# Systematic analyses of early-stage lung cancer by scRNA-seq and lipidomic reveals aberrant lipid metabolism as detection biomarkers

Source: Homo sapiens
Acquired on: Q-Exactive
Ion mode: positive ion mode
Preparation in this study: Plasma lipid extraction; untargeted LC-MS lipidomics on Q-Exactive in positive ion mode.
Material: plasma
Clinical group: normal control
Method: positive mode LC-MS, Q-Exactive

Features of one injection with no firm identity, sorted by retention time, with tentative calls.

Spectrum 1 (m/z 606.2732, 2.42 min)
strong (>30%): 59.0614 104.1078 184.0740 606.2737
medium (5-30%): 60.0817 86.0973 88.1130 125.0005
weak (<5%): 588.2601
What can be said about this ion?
Small ions: 104.1078 C5H14NO+, 88.1130 C5H14N+, 86.0973 C5H12N+, 60.0817 C3H10N+, 59.0614 C2H7N2+.

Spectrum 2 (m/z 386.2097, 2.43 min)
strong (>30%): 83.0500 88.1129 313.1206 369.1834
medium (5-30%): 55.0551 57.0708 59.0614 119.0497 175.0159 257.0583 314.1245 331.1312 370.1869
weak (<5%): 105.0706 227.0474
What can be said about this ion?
Tentative composition C19H33NO5P+.
Assigned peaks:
- m/z 55.0551 C4H7+
- m/z 57.0708 C4H9+
- m/z 83.0500 C5H7O+
- m/z 105.0706 C8H9+
- m/z 119.0497 C8H7O+
- m/z 175.0159 C6H8O4P+
- m/z 227.0474 C10H12O4P+
- m/z 257.0583 C11H14O5P+
- m/z 313.1206 C15H22O5P+ loss of C4H11N
- m/z 369.1834 C19H30O5P+ loss of NH3

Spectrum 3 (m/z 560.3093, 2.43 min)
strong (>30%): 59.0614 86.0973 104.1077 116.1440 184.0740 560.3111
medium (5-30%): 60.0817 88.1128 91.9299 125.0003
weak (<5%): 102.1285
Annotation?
A weak lead: LPC 18:1, C26H52NO7P, [M+K]+.
Assigned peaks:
- m/z 60.0817 C3H10N+
- m/z 86.0973 C5H12N+
- m/z 88.1128 C5H14N+
- m/z 102.1285 C6H16N+
- m/z 104.1077 C5H14NO+
- m/z 116.1440 C7H18N+
- m/z 560.3111 C26H52KNO7P+ precursor

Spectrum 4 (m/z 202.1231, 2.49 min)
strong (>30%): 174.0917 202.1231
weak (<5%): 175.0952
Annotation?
[M+H]+ of C13H15NO; best candidate, uncertain: 6-ethoxy-2,4-dimethylquinoline, CCOc1ccc2nc(C)cc(C)c2c1.
Candidates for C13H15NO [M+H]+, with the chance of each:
- 6-ethoxy-2,4-dimethylquinoline, CCOc1ccc2nc(C)cc(C)c2c1 (0.66)
- not listed (0.34)
Assigned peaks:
- m/z 174.0917 C11H12NO+ loss of C2H4
- m/z 202.1231 C13H16NO+ precursor

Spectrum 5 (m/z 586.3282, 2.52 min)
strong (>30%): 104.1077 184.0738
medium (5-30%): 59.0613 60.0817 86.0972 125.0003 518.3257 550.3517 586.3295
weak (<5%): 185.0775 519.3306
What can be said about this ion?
Small ions: 104.1077 C5H14NO+, 86.0972 C5H12N+, 60.0817 C3H10N+, 59.0613 C2H7N2+.

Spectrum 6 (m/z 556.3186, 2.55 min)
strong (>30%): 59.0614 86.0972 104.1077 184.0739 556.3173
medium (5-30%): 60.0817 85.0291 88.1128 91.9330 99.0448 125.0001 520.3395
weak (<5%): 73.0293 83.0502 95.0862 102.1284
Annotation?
Tentative composition C26H52ClNO7P+. This ion alone may not settle the call.
Assigned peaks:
- m/z 60.0817 C3H10N+
- m/z 83.0502 C5H7O+
- m/z 85.0291 C4H5O2+
- m/z 86.0972 C5H12N+
- m/z 88.1128 C5H14N+
- m/z 99.0448 C5H7O2+
- m/z 104.1077 C5H14NO+
- m/z 520.3395 C26H51NO7P+ loss of HCl
- m/z 556.3173 C26H52ClNO7P+ precursor

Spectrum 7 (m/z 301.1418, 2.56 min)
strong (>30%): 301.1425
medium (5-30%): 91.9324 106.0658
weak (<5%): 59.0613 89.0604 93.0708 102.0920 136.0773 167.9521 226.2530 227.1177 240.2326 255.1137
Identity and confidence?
Small ions: 106.0658 C7H8N+, 93.0708 C7H9+, 89.0604 C4H9O2+, 59.0613 C2H7N2+.

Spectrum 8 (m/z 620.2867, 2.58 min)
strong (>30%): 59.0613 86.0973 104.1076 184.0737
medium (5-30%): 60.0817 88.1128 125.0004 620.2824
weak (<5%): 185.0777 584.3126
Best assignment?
Small ions: 104.1076 C5H14NO+, 88.1128 C5H14N+, 86.0973 C5H12N+, 60.0817 C3H10N+, 59.0613 C2H7N2+.

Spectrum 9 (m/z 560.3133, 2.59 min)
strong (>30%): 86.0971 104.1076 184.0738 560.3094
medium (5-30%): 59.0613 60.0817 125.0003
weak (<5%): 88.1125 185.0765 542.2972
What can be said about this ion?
Small ions: 104.1076 C5H14NO+, 86.0971 C5H12N+, 60.0817 C3H10N+, 59.0613 C2H7N2+.

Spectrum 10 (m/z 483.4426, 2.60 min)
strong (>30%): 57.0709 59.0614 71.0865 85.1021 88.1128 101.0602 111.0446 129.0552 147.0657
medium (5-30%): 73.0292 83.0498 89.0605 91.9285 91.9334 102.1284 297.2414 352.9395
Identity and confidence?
C30H59O4+; most likely C30H58O4 as [M+H]+. No structure assigned. Class: Fatty Acyls. A better scan would help confirm this.
Candidates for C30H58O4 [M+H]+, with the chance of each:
- bis(10-methylundecyl) hexanedioate, CC(C)CCCCCCCCCOC(=O)CCCCC(=O)OCCCCCCCCCC(C)C (0.15)
- didodecyl hexanedioate, CCCCCCCCCCCCOC(=O)CCCCC(=O)OCCCCCCCCCCCC (0.14)
- bis(2-ethyldecyl) hexanedioate, CCCCCCCCC(CC)COC(=O)CCCCC(=O)OCC(CC)CCCCCCCC (0.04)
- bis(2-butyloctyl) hexanedioate, CCCCCCC(CCCC)COC(=O)CCCCC(=O)OCC(CCCC)CCCCCC (0.04)
- not listed (0.63)
Assigned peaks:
- m/z 57.0709 C4H9+
- m/z 71.0865 C5H11+
- m/z 73.0292 C3H5O2+
- m/z 83.0498 C5H7O+
- m/z 85.1021 C6H13+
- m/z 101.0602 C5H9O2+
- m/z 111.0446 C6H7O2+
- m/z 129.0552 C6H9O3+
- m/z 147.0657 C6H11O4+

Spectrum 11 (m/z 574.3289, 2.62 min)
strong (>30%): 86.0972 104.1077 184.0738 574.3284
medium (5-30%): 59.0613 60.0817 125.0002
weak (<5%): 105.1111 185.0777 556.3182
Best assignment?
Tentative composition C26H54ClNO8P+. A better scan would help confirm this.
Candidates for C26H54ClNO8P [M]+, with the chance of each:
- CCCCCCCCC(O)C(Cl)CCCCCCCC(=O)OC(CO)CO[P+]([O-])(O)OCC[N+](C)(C)C (0.12)
- not listed (0.88)
Assigned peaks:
- m/z 60.0817 C3H10N+
- m/z 86.0972 C5H12N+
- m/z 104.1077 C5H14NO+
- m/z 574.3284 C26H54ClNO8P+ precursor

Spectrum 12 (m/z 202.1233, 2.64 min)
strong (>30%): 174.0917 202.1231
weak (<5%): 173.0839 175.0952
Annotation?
[M+H]+ of C13H15NO; best candidate, uncertain: 6-ethoxy-2,4-dimethylquinoline, CCOc1ccc2nc(C)cc(C)c2c1.
Candidates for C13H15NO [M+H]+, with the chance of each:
- 6-ethoxy-2,4-dimethylquinoline, CCOc1ccc2nc(C)cc(C)c2c1 (0.66)
- not listed (0.34)
Assigned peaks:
- m/z 174.0917 C11H12NO+ loss of C2H4
- m/z 202.1231 C13H16NO+ precursor

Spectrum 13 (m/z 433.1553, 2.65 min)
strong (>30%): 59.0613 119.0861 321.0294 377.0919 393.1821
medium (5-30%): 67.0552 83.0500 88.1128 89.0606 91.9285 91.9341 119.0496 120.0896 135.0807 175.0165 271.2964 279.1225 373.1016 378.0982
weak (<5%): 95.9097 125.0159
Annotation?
Mass differences fit C4H8 to 377.0919. Small ions: 89.0606 C4H9O2+, 88.1128 C5H14N+, 67.0552 C5H7+, 59.0613 C2H7N2+.

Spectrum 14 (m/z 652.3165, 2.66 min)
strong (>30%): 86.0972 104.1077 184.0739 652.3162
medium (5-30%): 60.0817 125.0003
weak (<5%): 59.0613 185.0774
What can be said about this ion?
Small ions: 104.1077 C5H14NO+, 86.0972 C5H12N+, 60.0817 C3H10N+.

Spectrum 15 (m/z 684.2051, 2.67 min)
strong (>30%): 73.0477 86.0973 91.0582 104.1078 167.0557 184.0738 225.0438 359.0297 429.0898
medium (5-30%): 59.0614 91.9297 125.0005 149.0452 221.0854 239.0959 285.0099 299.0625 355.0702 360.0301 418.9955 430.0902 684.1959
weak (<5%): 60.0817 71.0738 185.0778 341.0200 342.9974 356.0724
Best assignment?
Likely siloxane background ion.

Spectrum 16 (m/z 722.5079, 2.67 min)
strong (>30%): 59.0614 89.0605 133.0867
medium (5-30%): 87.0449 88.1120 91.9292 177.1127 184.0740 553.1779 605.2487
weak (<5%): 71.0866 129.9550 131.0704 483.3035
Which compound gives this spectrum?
C37H72NO12+; most likely C37H68O12 as [M+NH4]+. No structure assigned. A better scan would help confirm this.
Candidates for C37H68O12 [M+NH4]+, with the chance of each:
- CCCCCCCCCc1ccc(OCCOCCOCCOCCOCCOCCOCCOCCOCCOCCOCCO)cc1 (0.36)
- not listed (0.64)
Assigned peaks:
- m/z 87.0449 C4H7O2+
- m/z 89.0605 C4H9O2+
- m/z 131.0704 C6H11O3+
- m/z 133.0867 C6H13O3+
- m/z 177.1127 C8H17O4+

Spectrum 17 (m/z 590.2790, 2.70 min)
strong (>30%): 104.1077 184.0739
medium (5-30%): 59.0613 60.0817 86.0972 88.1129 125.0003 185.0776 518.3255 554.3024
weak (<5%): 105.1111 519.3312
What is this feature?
Candidate ion formulas, none certain: C32H45KN3O3S+, score 0.53. The first would be C32H45N3O3S as [M+K]+. Under C32H45KN3O3S+: fragments: 104.1077 C5H14NO+, 88.1129 C5H14N+, 86.0972 C5H12N+, 60.0817 C3H10N+, 59.0613 C2H7N2+.

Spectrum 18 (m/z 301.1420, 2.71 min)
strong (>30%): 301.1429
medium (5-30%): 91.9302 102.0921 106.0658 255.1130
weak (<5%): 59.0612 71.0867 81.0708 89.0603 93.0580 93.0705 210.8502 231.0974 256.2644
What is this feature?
Small ions: 106.0658 C7H8N+, 93.0705 C7H9+, 89.0603 C4H9O2+, 81.0708 C6H9+, 71.0867 C5H11+, 59.0612 C2H7N2+.

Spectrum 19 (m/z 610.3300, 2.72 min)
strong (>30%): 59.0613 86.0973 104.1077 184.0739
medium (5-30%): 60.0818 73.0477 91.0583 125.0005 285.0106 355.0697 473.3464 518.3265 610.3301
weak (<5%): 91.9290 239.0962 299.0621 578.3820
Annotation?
Tentative composition C28H53NO11P+. The call may need more than this one scan.
Assigned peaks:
- m/z 60.0818 C3H10N+
- m/z 86.0973 C5H12N+
- m/z 104.1077 C5H14NO+
- m/z 125.0005 C2H6O4P+
- m/z 518.3265 C26H49NO7P+ loss of C2H4O4
